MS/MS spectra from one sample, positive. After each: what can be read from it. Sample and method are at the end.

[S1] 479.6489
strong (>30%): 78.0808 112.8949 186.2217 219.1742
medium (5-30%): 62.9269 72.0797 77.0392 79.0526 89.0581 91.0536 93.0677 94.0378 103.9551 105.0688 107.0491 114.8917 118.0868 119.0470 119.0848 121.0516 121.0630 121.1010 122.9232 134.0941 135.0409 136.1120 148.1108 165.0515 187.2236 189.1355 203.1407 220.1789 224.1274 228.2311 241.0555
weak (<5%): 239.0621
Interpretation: Fragments with one fitting formula: 136.1120 C9H14N+, 121.1010 C9H13+, 118.0868 C5H12NO2+, 107.0491 C7H7O+. tR 8.4 min.

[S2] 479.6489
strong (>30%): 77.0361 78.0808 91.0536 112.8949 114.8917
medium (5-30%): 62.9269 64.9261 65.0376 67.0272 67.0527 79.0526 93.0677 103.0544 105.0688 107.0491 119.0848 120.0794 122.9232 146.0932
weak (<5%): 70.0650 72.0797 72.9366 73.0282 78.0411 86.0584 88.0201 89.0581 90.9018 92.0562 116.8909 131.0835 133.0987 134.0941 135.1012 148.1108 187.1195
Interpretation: Fragments with one fitting formula: 107.0491 C7H7O+, 103.0544 C8H7+. tR 8.4 min.

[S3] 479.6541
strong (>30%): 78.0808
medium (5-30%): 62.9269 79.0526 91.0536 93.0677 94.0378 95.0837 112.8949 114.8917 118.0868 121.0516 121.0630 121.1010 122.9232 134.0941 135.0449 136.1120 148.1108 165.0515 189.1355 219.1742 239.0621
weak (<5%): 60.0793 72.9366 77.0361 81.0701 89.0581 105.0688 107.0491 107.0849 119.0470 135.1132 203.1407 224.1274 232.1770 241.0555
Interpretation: Fragments with one fitting formula: 136.1120 C9H14N+, 121.1010 C9H13+, 118.0868 C5H12NO2+. tR 8.5 min.

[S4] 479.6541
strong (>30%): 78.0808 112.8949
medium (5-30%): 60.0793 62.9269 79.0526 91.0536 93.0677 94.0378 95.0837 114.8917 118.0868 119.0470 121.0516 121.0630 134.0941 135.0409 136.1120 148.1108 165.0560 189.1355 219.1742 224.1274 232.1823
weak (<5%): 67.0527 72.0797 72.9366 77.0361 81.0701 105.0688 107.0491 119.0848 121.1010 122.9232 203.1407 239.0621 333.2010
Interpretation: Fragments with one fitting formula: 136.1120 C9H14N+, 118.0868 C5H12NO2+. tR 8.5 min.

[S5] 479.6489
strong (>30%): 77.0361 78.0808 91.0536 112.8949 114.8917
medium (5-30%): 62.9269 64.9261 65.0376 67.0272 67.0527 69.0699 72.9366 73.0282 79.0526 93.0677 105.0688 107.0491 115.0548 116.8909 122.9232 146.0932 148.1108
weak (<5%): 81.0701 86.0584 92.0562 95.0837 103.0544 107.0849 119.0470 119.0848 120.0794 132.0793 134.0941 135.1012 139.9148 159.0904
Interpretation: Fragments with one fitting formula: 107.0491 C7H7O+, 73.0282 C3H5O2+, 69.0699 C5H9+. tR 8.5 min.

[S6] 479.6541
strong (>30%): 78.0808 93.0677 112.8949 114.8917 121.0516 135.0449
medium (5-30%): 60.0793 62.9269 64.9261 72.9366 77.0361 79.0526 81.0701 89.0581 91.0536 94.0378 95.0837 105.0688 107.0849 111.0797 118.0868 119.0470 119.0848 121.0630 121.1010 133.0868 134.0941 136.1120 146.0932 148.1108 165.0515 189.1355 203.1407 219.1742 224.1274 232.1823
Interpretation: Fragments with one fitting formula: 136.1120 C9H14N+, 121.1010 C9H13+, 118.0868 C5H12NO2+, 81.0701 C6H9+. tR 8.5 min.

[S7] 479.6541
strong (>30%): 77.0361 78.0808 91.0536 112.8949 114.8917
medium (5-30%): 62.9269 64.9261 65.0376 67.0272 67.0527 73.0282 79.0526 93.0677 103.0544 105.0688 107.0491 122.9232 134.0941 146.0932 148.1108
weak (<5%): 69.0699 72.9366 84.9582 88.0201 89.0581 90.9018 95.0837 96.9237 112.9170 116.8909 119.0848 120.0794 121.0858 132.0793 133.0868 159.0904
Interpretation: Fragments with one fitting formula: 107.0491 C7H7O+, 103.0544 C8H7+, 73.0282 C3H5O2+. tR 8.5 min.

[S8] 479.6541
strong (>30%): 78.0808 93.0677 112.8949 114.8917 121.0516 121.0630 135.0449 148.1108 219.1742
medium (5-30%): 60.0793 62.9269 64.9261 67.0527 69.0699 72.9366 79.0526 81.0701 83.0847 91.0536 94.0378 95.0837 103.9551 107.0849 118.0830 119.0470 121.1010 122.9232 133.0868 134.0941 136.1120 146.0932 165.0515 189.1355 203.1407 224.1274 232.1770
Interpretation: Fragments with one fitting formula: 136.1120 C9H14N+, 121.1010 C9H13+, 81.0701 C6H9+, 69.0699 C5H9+. tR 8.5 min.

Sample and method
Run type: blank
Method: in-house method, reversed-phase LC-HRMS
Keywords: Network
Accession: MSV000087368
